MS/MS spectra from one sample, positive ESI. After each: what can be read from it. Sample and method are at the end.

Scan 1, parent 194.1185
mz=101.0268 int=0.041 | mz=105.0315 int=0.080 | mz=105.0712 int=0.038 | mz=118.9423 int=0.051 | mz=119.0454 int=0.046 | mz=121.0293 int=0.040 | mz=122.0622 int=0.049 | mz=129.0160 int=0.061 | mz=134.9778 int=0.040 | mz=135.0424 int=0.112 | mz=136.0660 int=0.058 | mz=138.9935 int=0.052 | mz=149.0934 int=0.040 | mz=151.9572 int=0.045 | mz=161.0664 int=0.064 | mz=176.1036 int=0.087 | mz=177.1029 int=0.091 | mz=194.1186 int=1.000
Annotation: Best ion formula, uncertain: C11H16NO2+. A better scan would help confirm this. RT 47 s.

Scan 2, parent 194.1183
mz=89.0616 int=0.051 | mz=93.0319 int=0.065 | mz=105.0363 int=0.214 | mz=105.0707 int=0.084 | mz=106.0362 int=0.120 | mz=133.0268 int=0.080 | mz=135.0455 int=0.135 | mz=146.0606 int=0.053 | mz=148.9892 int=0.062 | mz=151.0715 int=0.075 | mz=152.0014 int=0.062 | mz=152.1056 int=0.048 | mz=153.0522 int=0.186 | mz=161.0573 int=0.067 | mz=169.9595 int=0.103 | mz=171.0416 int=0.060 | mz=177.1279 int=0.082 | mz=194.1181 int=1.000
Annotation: Best ion formula, uncertain: C11H16NO2+. A better scan would help confirm this. RT 49 s.

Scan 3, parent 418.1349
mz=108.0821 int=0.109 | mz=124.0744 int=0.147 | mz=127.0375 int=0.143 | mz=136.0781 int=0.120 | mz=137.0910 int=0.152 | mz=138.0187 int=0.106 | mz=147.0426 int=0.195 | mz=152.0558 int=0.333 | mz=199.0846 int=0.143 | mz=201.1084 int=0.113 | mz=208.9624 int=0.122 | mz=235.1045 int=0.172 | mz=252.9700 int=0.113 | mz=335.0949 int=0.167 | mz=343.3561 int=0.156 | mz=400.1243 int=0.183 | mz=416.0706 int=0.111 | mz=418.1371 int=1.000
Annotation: Best ion formula, uncertain: C17H24NO11+. A better scan would help confirm this. RT 54 s.

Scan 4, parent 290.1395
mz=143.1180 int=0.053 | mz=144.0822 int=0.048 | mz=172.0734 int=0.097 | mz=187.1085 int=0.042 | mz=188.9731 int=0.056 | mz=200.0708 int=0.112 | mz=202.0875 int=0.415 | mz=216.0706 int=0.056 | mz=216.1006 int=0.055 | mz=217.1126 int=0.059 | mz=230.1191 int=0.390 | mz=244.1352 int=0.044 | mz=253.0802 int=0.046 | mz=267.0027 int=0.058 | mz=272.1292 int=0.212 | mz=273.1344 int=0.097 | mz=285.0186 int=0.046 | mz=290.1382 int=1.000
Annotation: Composition C16H20NO4+; not identified further. RT 52 s.

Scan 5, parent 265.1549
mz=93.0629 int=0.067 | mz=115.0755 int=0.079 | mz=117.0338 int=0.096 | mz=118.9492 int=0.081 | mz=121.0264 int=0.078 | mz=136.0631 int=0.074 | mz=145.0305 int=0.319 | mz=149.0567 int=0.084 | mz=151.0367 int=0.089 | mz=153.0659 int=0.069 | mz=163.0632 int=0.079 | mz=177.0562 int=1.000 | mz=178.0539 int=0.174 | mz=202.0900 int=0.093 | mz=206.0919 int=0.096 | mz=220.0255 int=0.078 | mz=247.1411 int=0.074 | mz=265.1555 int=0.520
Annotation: Composition C14H21N2O3+; not identified further. RT 52 s.

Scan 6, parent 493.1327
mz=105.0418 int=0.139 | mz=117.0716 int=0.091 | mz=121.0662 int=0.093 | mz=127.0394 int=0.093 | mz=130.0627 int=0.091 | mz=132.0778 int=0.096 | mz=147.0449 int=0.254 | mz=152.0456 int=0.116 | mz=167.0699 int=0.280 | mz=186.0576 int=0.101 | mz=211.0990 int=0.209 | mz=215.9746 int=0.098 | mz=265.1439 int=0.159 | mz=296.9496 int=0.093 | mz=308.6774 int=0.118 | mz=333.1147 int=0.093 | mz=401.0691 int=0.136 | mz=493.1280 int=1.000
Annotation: Low-mass fragments fit 152.0456 C6H6N3O2+, 127.0394 C6H7O3+. No confident formula. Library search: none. RT 55 s.

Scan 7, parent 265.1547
mz=89.1047 int=0.064 | mz=117.0339 int=0.126 (C8H5O+) | mz=120.0841 int=0.145 | mz=131.0475 int=0.053 | mz=136.0598 int=0.054 | mz=140.9989 int=0.077 | mz=143.0846 int=0.056 | mz=144.1352 int=0.059 | mz=145.0291 int=0.374 (C9H5O2+) | mz=159.9953 int=0.064 | mz=166.0863 int=0.184 (C9H12NO2+) | mz=177.0552 int=1.000 (C10H9O3+) | mz=187.0079 int=0.056 | mz=188.0617 int=0.057 | mz=189.1296 int=0.080 | mz=219.0954 int=0.065 | mz=225.0374 int=0.054 | mz=249.1271 int=0.104
Annotation: [M+H]+ of C14H20N2O3; best candidate, uncertain: Feruloylputrescine, COc1cc(C=CC(=O)NCCCCN)ccc1O. Likely class: Cinnamic acids and derivatives. Estimated probability 0.52. RT 49 s.
Possible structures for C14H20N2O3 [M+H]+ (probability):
Feruloylputrescine, COc1cc(C=CC(=O)NCCCCN)ccc1O 52%
COc1ccc(C=CC(=O)NCCCCN)cc1O 6%
something else 42%

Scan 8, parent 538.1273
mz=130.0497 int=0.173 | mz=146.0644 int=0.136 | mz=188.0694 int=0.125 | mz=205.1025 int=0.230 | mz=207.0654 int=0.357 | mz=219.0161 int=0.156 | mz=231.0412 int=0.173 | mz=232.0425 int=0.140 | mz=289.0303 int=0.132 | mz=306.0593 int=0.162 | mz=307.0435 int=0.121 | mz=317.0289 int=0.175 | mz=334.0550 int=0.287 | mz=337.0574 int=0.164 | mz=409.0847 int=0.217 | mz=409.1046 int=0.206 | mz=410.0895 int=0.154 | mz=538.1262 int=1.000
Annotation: Neutral losses: C5H7NO3 to 409.0847. Low-mass fragments fit 130.0497 C5H8NO3+. No confident formula. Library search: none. RT 51 s.

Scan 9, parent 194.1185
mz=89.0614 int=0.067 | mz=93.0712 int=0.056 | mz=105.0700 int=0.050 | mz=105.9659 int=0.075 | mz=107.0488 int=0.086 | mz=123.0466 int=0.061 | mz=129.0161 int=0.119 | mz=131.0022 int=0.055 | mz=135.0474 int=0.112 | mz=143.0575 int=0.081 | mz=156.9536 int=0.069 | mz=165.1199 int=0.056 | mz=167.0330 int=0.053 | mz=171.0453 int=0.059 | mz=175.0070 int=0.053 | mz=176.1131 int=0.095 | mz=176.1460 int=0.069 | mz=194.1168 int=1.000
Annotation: Best ion formula, uncertain: C11H16NO2+. A better scan would help confirm this. RT 50 s.

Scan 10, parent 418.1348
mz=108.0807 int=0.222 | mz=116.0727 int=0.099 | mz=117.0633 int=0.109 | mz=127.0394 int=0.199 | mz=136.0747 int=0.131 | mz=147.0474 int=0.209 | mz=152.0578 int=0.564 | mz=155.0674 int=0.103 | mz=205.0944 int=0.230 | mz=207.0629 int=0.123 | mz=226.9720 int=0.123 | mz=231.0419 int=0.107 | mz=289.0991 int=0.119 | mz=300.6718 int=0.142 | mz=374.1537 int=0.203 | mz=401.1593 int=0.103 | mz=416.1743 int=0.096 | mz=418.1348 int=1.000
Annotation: Best ion formula, uncertain: C17H24NO11+. A better scan would help confirm this. RT 53 s.

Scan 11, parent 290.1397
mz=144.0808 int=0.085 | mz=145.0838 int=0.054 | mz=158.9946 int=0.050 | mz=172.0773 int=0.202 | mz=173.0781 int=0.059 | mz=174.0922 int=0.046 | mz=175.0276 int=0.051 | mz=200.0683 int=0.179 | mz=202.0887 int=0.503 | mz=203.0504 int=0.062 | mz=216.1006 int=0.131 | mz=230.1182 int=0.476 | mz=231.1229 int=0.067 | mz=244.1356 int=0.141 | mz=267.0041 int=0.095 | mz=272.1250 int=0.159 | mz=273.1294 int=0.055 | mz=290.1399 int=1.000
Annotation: Composition C16H20NO4+; not identified further. A better scan would help confirm this. RT 51 s.

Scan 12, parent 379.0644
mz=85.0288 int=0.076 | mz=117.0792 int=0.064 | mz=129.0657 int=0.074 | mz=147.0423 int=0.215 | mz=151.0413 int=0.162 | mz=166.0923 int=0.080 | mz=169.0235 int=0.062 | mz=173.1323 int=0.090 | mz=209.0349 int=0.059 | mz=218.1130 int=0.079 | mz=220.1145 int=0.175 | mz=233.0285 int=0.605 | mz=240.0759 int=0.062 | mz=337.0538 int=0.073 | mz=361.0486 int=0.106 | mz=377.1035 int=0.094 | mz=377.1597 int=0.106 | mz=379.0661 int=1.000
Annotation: Best ion formula, uncertain: C15H16NaO10+. A better scan would help confirm this. RT 49 s.

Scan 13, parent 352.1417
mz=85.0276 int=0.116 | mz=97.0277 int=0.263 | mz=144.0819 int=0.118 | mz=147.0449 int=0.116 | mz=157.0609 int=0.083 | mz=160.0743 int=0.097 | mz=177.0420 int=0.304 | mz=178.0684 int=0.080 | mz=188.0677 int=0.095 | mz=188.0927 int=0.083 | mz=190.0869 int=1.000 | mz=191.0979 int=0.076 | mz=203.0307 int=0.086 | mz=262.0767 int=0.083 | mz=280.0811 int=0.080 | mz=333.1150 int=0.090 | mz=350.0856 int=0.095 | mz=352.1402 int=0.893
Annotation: Low-mass fragments fit 157.0609 C6H9N2O3+. No confident formula. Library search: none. RT 53 s.

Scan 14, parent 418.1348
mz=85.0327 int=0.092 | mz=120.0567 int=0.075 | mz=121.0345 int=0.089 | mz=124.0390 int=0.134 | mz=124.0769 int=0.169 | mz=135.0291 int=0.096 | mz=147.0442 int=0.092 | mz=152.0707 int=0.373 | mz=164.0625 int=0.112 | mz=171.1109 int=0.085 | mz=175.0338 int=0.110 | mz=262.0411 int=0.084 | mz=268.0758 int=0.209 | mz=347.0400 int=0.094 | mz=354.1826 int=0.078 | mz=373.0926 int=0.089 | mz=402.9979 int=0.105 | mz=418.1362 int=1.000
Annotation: Best ion formula, uncertain: C17H24NO11+. A better scan would help confirm this. RT 55 s.

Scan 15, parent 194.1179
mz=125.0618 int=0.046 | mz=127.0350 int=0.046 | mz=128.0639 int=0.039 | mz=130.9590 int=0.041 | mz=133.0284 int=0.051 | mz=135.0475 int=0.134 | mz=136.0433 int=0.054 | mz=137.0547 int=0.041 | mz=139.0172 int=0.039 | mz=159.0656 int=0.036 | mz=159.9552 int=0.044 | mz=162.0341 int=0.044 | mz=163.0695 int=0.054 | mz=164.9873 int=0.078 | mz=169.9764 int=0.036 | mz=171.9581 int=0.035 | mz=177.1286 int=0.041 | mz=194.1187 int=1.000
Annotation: Best ion formula, uncertain: C11H16NO2+. RT 47 s.

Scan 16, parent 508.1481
mz=85.0264 int=0.061 | mz=121.0672 int=0.104 | mz=122.0285 int=0.147 | mz=144.9987 int=0.070 (CH5O8+) | mz=149.0604 int=0.074 (C9H9O2+) | mz=155.0690 int=0.110 | mz=167.0699 int=0.077 (C9H11O3+) | mz=177.0527 int=0.237 | mz=178.0584 int=0.105 | mz=181.0846 int=0.069 | mz=183.0652 int=0.188 (C9H11O4+) | mz=189.1236 int=0.085 | mz=205.0950 int=0.083 | mz=225.0785 int=1.000 | mz=226.0827 int=0.156 | mz=303.1102 int=0.066 (C10H23O8S+) | mz=506.1631 int=0.076 | mz=508.1482 int=0.079 (precursor)
Annotation: C20H30NO12S+; most likely C20H29NO12S as [M+H]+. No structure assigned. A better scan would help confirm this. Estimated probability 0.90. RT 54 s.
Possible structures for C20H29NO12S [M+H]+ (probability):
COc1cc(C(CC(=O)O)SCC(N)C(=O)OC2OC(CO)C(O)C(O)C2O)cc(OC)c1O (in silico) 10%
COc1cc(C(CC(=O)OC2OC(CO)C(O)C(O)C2O)SCC(N)C(=O)O)cc(OC)c1O (in silico) 3%
something else 87%

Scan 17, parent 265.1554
mz=85.0310 int=0.071 | mz=89.1064 int=0.083 (C4H13N2+) | mz=91.0547 int=0.065 (C7H7+) | mz=103.0769 int=0.071 | mz=117.0334 int=0.107 (C8H5O+) | mz=119.0487 int=0.059 (C8H7O+) | mz=122.0288 int=0.058 | mz=128.9871 int=0.054 | mz=129.1034 int=0.069 | mz=137.0754 int=0.057 | mz=145.0303 int=0.231 | mz=146.0606 int=0.062 (C9H8NO+) | mz=149.0568 int=0.074 | mz=177.0547 int=1.000 (C10H9O3+) | mz=184.0474 int=0.058 | mz=199.0206 int=0.071 | mz=231.9237 int=0.054 | mz=243.0848 int=0.062
Annotation: [M+H]+ of C14H20N2O3; best candidate, uncertain: Feruloylputrescine, COc1cc(C=CC(=O)NCCCCN)ccc1O. Estimated probability 0.60. RT 51 s.
Possible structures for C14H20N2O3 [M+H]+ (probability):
Feruloylputrescine, COc1cc(C=CC(=O)NCCCCN)ccc1O 60%
COc1ccc(C=CC(=O)NCCCCN)cc1O 14%
something else 26%

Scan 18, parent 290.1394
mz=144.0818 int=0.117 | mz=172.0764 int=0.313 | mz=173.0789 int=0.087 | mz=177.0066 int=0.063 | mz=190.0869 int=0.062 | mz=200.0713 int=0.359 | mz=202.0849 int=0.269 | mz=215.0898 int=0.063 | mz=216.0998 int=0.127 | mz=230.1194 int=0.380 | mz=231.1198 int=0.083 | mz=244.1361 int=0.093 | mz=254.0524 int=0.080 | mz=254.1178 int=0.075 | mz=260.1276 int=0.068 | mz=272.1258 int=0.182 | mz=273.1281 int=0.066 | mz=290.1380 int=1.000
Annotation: Composition C16H20NO4+; not identified further. A better scan would help confirm this. RT 48 s.

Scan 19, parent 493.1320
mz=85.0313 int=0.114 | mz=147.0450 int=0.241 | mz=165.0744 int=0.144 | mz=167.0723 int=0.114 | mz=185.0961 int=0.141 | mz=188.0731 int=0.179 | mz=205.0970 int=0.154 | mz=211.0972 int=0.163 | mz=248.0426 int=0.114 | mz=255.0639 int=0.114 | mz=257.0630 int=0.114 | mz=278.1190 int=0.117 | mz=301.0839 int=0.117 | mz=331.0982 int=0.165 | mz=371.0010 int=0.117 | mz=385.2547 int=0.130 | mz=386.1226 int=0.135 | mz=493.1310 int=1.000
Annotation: Composition C21H26NaO12+; not identified further. This ion alone may not settle the call. RT 54 s.

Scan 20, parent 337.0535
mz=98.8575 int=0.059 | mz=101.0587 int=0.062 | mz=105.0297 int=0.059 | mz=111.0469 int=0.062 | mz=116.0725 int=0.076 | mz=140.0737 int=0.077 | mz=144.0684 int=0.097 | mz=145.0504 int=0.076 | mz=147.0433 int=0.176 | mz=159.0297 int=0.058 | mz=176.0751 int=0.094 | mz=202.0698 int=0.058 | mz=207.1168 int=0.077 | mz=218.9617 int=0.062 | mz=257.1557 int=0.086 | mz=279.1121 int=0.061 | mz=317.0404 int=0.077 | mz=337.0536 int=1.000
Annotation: Best ion formula, uncertain: C13H14NaO9+. This ion alone may not settle the call. RT 46 s.

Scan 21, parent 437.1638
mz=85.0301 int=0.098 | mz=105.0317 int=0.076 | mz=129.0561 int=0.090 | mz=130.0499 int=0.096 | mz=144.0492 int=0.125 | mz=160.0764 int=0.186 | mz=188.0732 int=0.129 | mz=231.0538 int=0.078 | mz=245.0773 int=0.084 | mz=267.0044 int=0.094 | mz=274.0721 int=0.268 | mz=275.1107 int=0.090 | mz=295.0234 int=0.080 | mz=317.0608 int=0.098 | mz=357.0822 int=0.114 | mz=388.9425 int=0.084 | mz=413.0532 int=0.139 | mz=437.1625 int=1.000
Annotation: Neutral losses: C6H10O5 to 275.1107. Low-mass fragments fit 130.0499 C5H8NO3+. No confident formula. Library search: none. RT 55 s.

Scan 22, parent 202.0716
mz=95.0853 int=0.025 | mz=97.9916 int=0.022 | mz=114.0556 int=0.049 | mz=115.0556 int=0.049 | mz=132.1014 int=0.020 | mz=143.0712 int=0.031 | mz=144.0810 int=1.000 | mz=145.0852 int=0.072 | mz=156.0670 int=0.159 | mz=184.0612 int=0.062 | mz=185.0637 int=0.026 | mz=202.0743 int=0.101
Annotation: Best ion formula, uncertain: C8H12NO5+. A better scan would help confirm this. Some main peaks are unassigned, so the spectrum may be mixed. RT 45 s.

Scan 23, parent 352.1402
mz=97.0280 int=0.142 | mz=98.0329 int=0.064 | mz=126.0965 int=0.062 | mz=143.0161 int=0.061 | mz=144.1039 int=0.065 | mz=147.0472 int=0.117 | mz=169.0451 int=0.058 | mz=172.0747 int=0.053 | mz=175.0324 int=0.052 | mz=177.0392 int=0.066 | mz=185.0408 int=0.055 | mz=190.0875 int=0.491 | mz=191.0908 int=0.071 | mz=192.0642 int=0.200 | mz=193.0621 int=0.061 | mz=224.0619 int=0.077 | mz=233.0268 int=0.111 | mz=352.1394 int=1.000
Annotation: Best ion formula, uncertain: C17H22NO7+. A better scan would help confirm this. RT 54 s.

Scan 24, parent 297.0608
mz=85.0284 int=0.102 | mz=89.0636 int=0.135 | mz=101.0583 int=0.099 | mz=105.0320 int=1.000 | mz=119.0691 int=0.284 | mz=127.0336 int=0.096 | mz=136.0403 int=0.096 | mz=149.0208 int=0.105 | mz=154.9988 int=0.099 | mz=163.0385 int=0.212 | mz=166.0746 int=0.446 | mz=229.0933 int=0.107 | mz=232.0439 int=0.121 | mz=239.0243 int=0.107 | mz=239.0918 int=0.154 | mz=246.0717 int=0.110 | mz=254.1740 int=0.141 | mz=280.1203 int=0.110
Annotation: Best ion formula, uncertain: C13H13O8+. RT 47 s.

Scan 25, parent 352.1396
mz=105.0152 int=0.057 | mz=121.0301 int=0.057 | mz=122.0594 int=0.062 (C7H8NO+) | mz=132.0958 int=0.062 | mz=144.1039 int=0.118 | mz=145.0842 int=0.110 | mz=147.0426 int=0.062 | mz=157.0620 int=0.057 | mz=165.0569 int=0.060 | mz=190.0868 int=0.624 (C11H12NO2+) | mz=191.0902 int=0.118 | mz=192.0663 int=0.299 (C10H10NO3+) | mz=233.0270 int=0.097 | mz=267.1276 int=0.059 | mz=276.0425 int=0.065 | mz=290.0687 int=0.062 | mz=297.0655 int=0.059 | mz=352.1414 int=1.000 (precursor)
Annotation: Best ion formula, uncertain: C17H22NO7+. Estimated probability 0.82. RT 51 s.

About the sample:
Sample origin: Citrus sinensis
MS platform: maXis 4G
Preparation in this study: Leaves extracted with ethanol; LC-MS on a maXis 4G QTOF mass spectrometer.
Method: maXis 4G LC-MS
Extract: ethanol
Material: leaf
Project: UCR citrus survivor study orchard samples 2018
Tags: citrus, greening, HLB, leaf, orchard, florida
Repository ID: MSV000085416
